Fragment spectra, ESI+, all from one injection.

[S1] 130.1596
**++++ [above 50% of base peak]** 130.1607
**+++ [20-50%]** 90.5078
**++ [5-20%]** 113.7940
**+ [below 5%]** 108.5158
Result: Tentative composition C8H20N+. A better scan would help confirm this. It comes off at 575 s.

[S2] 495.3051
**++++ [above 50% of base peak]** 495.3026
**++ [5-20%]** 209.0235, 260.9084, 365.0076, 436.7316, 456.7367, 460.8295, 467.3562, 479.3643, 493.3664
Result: Tentative composition C29H45NaO3P+. This ion alone may not settle the call. It comes off at 502 s.

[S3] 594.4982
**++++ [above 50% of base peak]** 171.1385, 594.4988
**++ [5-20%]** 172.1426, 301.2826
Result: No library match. Candidate ion formulas, none certain: C38H64N3O2+ (74% of fragment height). It comes off at 515 s.

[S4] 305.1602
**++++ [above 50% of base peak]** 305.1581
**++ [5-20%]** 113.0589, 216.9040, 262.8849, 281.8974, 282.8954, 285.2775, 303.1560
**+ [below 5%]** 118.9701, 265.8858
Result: Tentative composition C12H26NaO7+. This ion alone may not settle the call. It comes off at 537 s.

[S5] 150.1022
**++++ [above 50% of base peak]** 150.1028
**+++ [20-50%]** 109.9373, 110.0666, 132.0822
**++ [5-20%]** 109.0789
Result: Tentative composition C8H12N3+. A better scan would help confirm this. It comes off at 578 s.

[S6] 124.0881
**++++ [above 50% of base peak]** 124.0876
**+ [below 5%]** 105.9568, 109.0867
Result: Tentative composition C6H10N3+. A better scan would help confirm this. It comes off at 592 s.

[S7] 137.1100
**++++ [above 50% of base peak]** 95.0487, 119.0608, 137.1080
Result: Tentative composition C8H13N2+. It comes off at 595 s.

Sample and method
Sample origin: Homo sapiens
Mass spectrometer: maXis
Run details: material: facial skin swab; method: C18 reverse phase, ESI positive, maXis; clinical group: healthy; extract: ethanol-water 1:1
Data set: Shiseido skin samples
Accession: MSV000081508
